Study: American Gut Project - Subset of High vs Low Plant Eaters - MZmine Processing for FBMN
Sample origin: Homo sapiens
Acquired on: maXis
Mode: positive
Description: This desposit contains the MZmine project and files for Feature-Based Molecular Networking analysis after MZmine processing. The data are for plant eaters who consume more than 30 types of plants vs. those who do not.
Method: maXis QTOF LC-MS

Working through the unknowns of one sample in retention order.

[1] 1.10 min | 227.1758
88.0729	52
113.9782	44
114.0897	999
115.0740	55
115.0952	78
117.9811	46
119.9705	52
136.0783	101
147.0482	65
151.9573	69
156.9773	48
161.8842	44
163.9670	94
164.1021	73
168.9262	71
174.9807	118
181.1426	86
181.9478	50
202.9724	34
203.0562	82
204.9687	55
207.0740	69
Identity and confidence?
Tentative composition C12H23N2O2+. A better scan would help confirm this. Much of the strong signal is not assigned to this ion.

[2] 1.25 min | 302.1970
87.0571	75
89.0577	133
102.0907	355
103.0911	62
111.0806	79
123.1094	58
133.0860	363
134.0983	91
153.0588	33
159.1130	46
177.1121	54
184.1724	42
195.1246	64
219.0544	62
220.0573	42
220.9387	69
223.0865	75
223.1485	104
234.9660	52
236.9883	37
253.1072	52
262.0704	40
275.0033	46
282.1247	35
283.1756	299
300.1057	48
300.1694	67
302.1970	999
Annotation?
Fragments with one fitting formula: 133.0860 C6H13O3+, 111.0806 C7H11O+. Possible markers: 133.0860 (polyethylene glycol unit). Tentative formulas, best first: C15H28NO5+, score 0.21.

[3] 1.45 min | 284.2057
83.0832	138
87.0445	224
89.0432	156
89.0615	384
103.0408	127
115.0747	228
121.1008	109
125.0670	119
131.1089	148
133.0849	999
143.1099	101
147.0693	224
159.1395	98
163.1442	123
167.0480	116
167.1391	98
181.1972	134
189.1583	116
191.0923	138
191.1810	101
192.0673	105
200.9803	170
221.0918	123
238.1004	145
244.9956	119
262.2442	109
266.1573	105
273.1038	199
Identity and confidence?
Fragments with one fitting formula: 121.1008 C9H13+.

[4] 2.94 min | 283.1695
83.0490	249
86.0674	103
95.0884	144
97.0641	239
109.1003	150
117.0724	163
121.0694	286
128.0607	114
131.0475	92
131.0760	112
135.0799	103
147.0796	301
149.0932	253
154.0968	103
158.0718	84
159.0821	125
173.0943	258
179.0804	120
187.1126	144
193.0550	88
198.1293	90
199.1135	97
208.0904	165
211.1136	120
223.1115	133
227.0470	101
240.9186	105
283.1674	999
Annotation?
Likely formula C19H22O2 ([M+H]+, ion C19H23O2+).

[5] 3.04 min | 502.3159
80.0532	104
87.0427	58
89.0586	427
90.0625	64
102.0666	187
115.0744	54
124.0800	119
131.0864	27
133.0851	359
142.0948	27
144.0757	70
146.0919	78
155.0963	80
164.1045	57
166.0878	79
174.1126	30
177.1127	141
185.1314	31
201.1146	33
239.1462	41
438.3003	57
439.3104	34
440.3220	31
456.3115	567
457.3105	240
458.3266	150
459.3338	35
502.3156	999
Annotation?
Tentative composition C29H44NO6+.
Peaks: 502.3156: C29H44NO6+ precursor; 458.3266: C28H44NO4+ loss of CO2; 456.3115: C28H42NO4+ loss of CH2O2; 438.3003: C28H40NO3+ loss of CH2O2 + H2O; 185.1314: C14H17+; 174.1126: C8H16NO3+; 115.0744: C6H11O2+; 87.0427: C4H7O2+

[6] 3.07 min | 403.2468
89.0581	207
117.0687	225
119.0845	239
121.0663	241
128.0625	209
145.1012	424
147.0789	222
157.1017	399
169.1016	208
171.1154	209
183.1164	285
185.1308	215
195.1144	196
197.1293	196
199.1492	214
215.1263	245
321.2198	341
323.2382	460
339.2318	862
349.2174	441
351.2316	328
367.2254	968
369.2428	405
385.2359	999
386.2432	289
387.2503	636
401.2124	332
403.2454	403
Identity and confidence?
Likely Dehydrocholic acid, CC(CCC(=O)O)C1CCC2C3C(=O)CC4CC(=O)CCC4(C)C3CC(=O)C12C or a close isomer (C24H34O5, [M+H]+). Class: Steroids and steroid derivatives.
Peaks: 403.2454: C24H35O5+ precursor; 386.2432: C24H34O4+•; 385.2359: C24H33O4+ loss of H2O; 367.2254: C24H31O3+ loss of 2 H2O; 339.2318: C23H31O2+ loss of CH2O2 + H2O; 321.2198: C23H29O+ loss of CH6O4; 215.1263: C11H19O4+ loss of C13H16O; 185.1308: C14H17+; 183.1164: C14H15+; 171.1154: C13H15+; 147.0789: C10H11O+; 145.1012: C11H13+; 119.0845: C9H11+; 117.0687: C9H9+
Ranked candidates for C24H34O5 [M+H]+: Dehydrocholic acid, CC(CCC(=O)O)C1CCC2C3C(=O)CC4CC(=O)CCC4(C)C3CC(=O)C12C: 27%; 3,12,15-Trioxo-5beta-cholan-24-oic Acid, CC(CCC(=O)O)C1CC(=O)C2C3CCC4CC(=O)CCC4(C)C3CC(=O)C12C: 8%; CC(CCC(=O)O)C1CCC2C3CC(=O)C4CC(=O)CCC4(C)C3CC(=O)C12C: 5%; CC(CCC(=O)O)C1CCC2C3CCC4=C(O)C(=O)CCC4(C)C3CC(=O)C12C: 4%; not listed: 56%

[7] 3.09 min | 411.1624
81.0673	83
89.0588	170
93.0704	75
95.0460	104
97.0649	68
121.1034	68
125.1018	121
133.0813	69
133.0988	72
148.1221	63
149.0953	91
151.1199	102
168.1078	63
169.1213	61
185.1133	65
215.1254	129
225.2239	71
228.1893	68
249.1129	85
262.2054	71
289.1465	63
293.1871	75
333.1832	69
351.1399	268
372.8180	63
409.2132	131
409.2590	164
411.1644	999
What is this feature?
Precursor loses C2H4O2 to 351.1399. Fragments with one fitting formula: 97.0649 C6H9O+, 89.0588 C4H9O2+. Possible markers: 89.0588 (polyethylene glycol unit).

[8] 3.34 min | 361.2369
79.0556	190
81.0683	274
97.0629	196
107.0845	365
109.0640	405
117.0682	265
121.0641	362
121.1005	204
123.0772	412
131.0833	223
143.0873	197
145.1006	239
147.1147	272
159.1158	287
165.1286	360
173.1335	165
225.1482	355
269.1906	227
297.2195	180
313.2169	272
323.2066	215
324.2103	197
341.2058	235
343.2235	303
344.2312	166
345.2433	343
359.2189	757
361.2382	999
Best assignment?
Likely formula C22H32O4 ([M+H]+, ion C22H33O4+).

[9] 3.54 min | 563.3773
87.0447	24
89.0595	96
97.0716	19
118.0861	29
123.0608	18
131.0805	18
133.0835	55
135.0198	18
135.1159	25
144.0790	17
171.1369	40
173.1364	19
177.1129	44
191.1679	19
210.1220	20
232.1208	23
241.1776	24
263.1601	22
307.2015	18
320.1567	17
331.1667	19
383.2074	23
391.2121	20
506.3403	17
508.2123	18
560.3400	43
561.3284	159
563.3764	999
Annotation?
Tentative composition C27H56NaO10+. Another ion of the same compound would help confirm this.

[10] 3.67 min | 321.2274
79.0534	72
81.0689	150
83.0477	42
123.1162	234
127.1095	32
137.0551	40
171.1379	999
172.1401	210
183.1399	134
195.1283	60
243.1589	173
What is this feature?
Likely formula C16H32O6 ([M+H]+, ion C16H33O6+). A better scan would help confirm this.
Peaks: 243.1589: C13H23O4+ loss of C3H10O2; 171.1379: C10H19O2+ loss of C6H14O4; 123.1162: C9H15+ loss of C7H18O6; 81.0689: C6H9+; 79.0534: C6H7+
Ranked candidates for C16H32O6 [M+H]+: 2-[2-[2-(2-hydroxyethoxy)ethoxy]ethoxy]ethyl octanoate, CCCCCCCC(=O)OCCOCCOCCOCCO: 32%; not listed: 68%

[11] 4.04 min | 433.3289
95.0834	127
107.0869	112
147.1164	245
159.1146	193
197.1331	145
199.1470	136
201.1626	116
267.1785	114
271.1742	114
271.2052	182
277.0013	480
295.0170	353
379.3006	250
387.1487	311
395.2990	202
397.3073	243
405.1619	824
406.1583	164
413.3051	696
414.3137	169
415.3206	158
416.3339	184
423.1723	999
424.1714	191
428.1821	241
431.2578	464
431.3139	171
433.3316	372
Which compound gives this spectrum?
Precursor loses 2 H2O to 397.3073. Fragments with one fitting formula: 147.1164 C11H15+.

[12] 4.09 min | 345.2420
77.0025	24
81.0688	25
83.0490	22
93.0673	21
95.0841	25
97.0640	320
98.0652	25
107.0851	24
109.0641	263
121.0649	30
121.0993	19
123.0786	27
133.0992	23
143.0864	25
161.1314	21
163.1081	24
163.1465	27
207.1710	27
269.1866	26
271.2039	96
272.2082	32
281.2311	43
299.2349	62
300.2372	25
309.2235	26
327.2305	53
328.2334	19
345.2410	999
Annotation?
Tentatively 3-oxo-23,24-bisnor-4-cholenoate, CC(C(=O)O)C1CCC2C3CCC4=CC(=O)CCC4(C)C3CCC12C (C22H32O3, [M+H]+).
Peaks: 345.2410: C22H33O3+ precursor; 327.2305: C22H31O2+ loss of H2O; 299.2349: C21H31O+ loss of CH2O2; 271.2039: C19H27O+ loss of C3H6O2; 163.1465: C12H19+ loss of C10H14O3; 161.1314: C12H17+ loss of C10H16O3; 121.0649: C8H9O+; 109.0641: C7H9O+; 107.0851: C8H11+; 97.0640: C6H9O+; 95.0841: C7H11+; 83.0490: C5H7O+; 81.0688: C6H9+
Ranked candidates for C22H32O3 [M+H]+: 3-oxo-23,24-bisnor-4-cholenoate, CC(C(=O)O)C1CCC2C3CCC4=CC(=O)CCC4(C)C3CCC12C: 54%; CC(O)(C=O)C1CCC2C3CCC4=CC(=O)CCC4(C)C3CCC21C: 6%; Testosterone propionate, CCC(=O)OC1CCC2C3CC=C4CC(=O)CCC4(C)C3CCC12C: 4%; not listed: 36%

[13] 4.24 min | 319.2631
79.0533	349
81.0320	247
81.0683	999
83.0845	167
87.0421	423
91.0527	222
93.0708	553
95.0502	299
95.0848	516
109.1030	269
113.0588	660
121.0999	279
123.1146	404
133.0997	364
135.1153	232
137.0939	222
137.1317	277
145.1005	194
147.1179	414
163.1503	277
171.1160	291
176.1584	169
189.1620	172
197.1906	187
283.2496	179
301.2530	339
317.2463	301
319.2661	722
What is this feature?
Fragments with one fitting formula: 145.1005 C11H13+, 137.1317 C10H17+, 135.1153 C10H15+, 133.0997 C10H13+, 121.0999 C9H13+, 95.0848 C7H11+, 83.0845 C6H11+, 79.0533 C6H7+.

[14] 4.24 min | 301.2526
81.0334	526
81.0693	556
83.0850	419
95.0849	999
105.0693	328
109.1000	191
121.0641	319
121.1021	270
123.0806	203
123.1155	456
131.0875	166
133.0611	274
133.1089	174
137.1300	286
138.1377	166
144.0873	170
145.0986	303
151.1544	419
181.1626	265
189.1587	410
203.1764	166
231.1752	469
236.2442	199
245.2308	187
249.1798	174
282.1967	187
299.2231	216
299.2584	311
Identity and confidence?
Tentative formulas, best first: C21H33O+, score 0.51. If C21H33O+: main product ions: 123.1155 C9H15+, 123.0806 C8H11O+, 121.0641 C8H9O+, 109.1000 C8H13+, 105.0693 C8H9+, 95.0849 C7H11+, 83.0850 C6H11+, 81.0693 C6H9+, 81.0334 C5H5O+.

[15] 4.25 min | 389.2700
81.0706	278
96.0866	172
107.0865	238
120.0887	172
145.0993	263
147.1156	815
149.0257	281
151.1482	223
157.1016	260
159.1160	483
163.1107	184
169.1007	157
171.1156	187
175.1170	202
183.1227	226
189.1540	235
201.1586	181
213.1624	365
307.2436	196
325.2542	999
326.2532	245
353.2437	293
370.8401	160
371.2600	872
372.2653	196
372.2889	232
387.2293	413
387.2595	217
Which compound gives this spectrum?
Tentative composition C24H37O4+.
